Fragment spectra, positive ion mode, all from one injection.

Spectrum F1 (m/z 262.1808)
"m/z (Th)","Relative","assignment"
"119.0876","14",""
"130.0758","19",""
"144.0840","23",""
"145.0997","20",""
"146.0615","20",""
"171.1017","16",""
"173.0859","83",""
"186.0955","15",""
"188.1095","62",""
"201.1169","19",""
"214.1227","88","C14H16NO+ (C2H8O lost)"
"228.1372","21",""
"229.1478","572","C15H19NO+•"
"230.1524","49",""
"244.1702","644","C16H22NO+ (H2O lost)"
"245.1724","97",""
"246.1814","20",""
"253.1964","14",""
"262.1808","1000","C16H24NO2+ (precursor)"
Assignment: Best ion formula, uncertain: C16H24NO2+. A better scan would help confirm this. Retention 245 s.
Structure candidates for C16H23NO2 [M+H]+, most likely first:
Cc1c(C(O)C(C)C)cc2c(c1C)NC(=O)C2(C)C 0.04
COc1ccc2c(c1)C1(C)CCN(C)C(C2)C1(C)O 0.03
5-(1-hydroxybutyl)-3,3,6,7-tetramethyl-1H-indol-2-one, CCCC(O)c1cc2c(c(C)c1C)NC(=O)C2(C)C 0.03
something else 0.90

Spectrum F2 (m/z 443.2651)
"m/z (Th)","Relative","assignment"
"91.0538","46","C7H7+"
"93.0697","46","C7H9+"
"95.0863","205","C7H11+"
"105.0726","60",""
"107.0841","37",""
"109.1000","48",""
"119.0849","102","C9H11+"
"123.1152","37",""
"124.0787","58",""
"132.0887","50",""
"133.1018","62","C10H13+"
"134.1032","42",""
"135.1216","58",""
"147.1168","191","C11H15+"
"156.0998","40",""
"161.1343","162",""
"165.1272","36",""
"203.1791","1000","C15H23+"
"204.1817","162",""
"261.2214","50","C18H29O+ (C5H10O7 lost)"
"423.3706","44",""
"441.3025","54",""
Assignment: Best ion formula, uncertain: C23H39O8+. Retention 250 s.
Structure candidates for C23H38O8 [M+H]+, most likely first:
Cochliobolin E, CC(=O)OCC1C2C(COC3OC(CO)C(O)C(O)C3O)=C(C)C1(C)CCC2C(C)C 0.11
something else 0.89

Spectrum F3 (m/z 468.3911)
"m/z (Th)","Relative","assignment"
"81.0706","145","C6H9+"
"89.0607","836",""
"93.0717","116",""
"121.1031","131",""
"127.1509","120",""
"133.0871","873",""
"135.1161","149","C10H15+"
"147.1163","301","C11H15+"
"169.1958","203","C12H25+"
"177.1135","353",""
"205.1948","317","C15H25+"
"213.2216","191","C14H29O+"
"231.2110","134","C17H27+"
"255.2290","278",""
"257.2501","192","C16H33O2+"
"283.1768","505","C12H27O7+ (C12H27N lost)"
"363.3093","110","C20H43O5+ (C4H11NO2 lost)"
"407.2378","513",""
"408.2442","167",""
"451.3641","1000","C24H51O7+ (NH3 lost)"
"452.3569","180","C23H50NO7+ (CH4 lost)"
"468.3977","146",""
Assignment: Tentatively Hexaethylene glycol monododecyl ether, CCCCCCCCCCCCOCCOCCOCCOCCOCCOCCO or a related isomer (C24H50O7, [M+NH4]+). A better scan would help confirm this. Retention 285 s.
Structure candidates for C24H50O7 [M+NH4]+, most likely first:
Hexaethylene glycol monododecyl ether, CCCCCCCCCCCCOCCOCCOCCOCCOCCOCCO 0.65
something else 0.35

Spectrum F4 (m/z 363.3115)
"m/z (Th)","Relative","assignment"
"81.0691","52","C6H9+"
"85.1015","95","C6H13+"
"89.0604","1000",""
"96.0530","39",""
"99.1194","119",""
"107.0719","115",""
"114.1440","52",""
"119.0846","35",""
"121.1008","46","C9H13+"
"133.0866","412",""
"134.0999","49",""
"149.1082","39",""
"151.0958","63","C6H15O4+"
"169.1954","124","C12H25+ (C8H18O5 lost)"
"177.1100","116",""
"195.1241","206","C8H19O5+ (C12H24 lost)"
"249.0306","52",""
"257.2408","68",""
"261.1223","48",""
"300.2823","57",""
"361.2686","184",""
"363.3130","109","C20H43O5+ (precursor)"
Assignment: Tentatively 3,6,9,12-Tetraoxatetracosan-1-ol, CCCCCCCCCCCCOCCOCCOCCOCCO or a related isomer (C20H42O5, [M+H]+). Retention 294 s.
Structure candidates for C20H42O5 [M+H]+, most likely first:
3,6,9,12-Tetraoxatetracosan-1-ol, CCCCCCCCCCCCOCCOCCOCCOCCO 0.38
something else 0.62

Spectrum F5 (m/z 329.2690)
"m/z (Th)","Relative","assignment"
"79.0544","88","C6H7+"
"81.0701","523","C6H9+"
"82.0769","60",""
"83.0836","129",""
"91.0522","94",""
"95.0861","1000","C7H11+"
"96.0892","151",""
"97.1015","263","C7H13+"
"108.0916","58",""
"109.1014","448","C8H13+"
"111.1155","58",""
"121.1015","264","C9H13+"
"123.1144","151",""
"135.1202","124",""
"137.1331","185","C10H17+ (C9H20O4 lost)"
"149.1346","100",""
"163.1487","93","C12H19+ (C7H18O4 lost)"
"182.1104","62",""
"233.2271","141","C17H29+ (C2H8O4 lost)"
"251.2393","197","C17H31O+ (C2H6O3 lost)"
"279.1569","77",""
"293.2752","64",""
Assignment: Tentatively Avocadene 1-acetate, C=CCCCCCCCCCCCC(O)CC(O)COC(C)=O or a related isomer (C19H36O4, [M+H]+). Retention 298 s.
Structure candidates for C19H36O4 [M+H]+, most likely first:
Avocadene 1-acetate, C=CCCCCCCCCCCCC(O)CC(O)COC(C)=O 0.65
[(3R,5R)-1,3-dihydroxyheptadec-16-en-5-yl] acetate, C=CCCCCCCCCCCC(CC(O)CCO)OC(C)=O 0.07
3,5-dihydroxyheptadec-16-enyl acetate, C=CCCCCCCCCCCC(O)CC(O)CCOC(C)=O 0.05
1,5-dihydroxyheptadec-16-en-3-yl acetate, C=CCCCCCCCCCCC(O)CC(CCO)OC(C)=O 0.04
something else 0.19

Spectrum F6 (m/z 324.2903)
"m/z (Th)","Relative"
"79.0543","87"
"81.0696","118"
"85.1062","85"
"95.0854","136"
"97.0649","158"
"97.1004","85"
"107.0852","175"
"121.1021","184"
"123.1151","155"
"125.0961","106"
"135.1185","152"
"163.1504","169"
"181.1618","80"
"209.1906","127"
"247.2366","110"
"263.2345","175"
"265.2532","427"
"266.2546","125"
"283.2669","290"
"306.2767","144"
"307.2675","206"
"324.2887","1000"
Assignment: Ion formula C20H38NO2+; adduct and structure open. Retention 299 s.

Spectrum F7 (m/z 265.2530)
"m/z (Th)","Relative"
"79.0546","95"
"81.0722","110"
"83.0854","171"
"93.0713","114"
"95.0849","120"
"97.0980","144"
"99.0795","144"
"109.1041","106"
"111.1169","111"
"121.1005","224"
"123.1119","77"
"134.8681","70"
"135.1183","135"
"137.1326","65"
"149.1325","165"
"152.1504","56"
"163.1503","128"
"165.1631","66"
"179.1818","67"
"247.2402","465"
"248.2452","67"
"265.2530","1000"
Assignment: Ion formula C18H33O+; adduct and structure open. A better scan would help confirm this. Retention 302 s.

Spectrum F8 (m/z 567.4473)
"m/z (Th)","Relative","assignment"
"85.1018","217","C6H13+"
"87.0445","103","C4H7O2+"
"89.0603","1000","C4H9O2+"
"90.0650","43",""
"97.1012","52","C7H13+"
"99.1177","71","C7H15+"
"113.1326","77","C8H17+"
"117.0918","75","C6H13O2+"
"127.1492","64","C9H19+"
"133.0865","975","C6H13O3+"
"141.1635","61","C10H21+"
"177.1120","411","C8H17O4+"
"178.1179","41",""
"197.2257","127","C14H29+"
"221.1404","82","C10H21O5+"
"241.2531","80","C16H33O+"
"269.2520","63",""
"285.2805","106","C18H37O2+"
"327.2018","56","C14H31O8+"
"329.3053","62","C20H41O3+"
"371.2275","143","C16H35O9+ (C14H28 lost)"
"567.4493","131","C30H63O9+ (precursor)"
Assignment: Tentatively CCCCCCCCCCCCCCOCCOCCOCCOCCOCCOCCOCCOCCO or a related isomer (C30H62O9, [M+H]+). Likely class: Organooxygen compounds. Retention 318 s.
Structure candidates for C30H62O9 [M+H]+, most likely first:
CCCCCCCCCCCCCCOCCOCCOCCOCCOCCOCCOCCOCCO 0.30
something else 0.70

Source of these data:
Organism or sample type: Homo sapiens
MS platform: maXis
Preparation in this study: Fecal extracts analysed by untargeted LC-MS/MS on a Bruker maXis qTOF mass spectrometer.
Sample: method: maXis qTOF LC-MS/MS; material: feces; plant types per week: fewer than 5
Dataset: Feature-Based Molecular Networking Workshop - American Gut subset with metadata for plant consumption
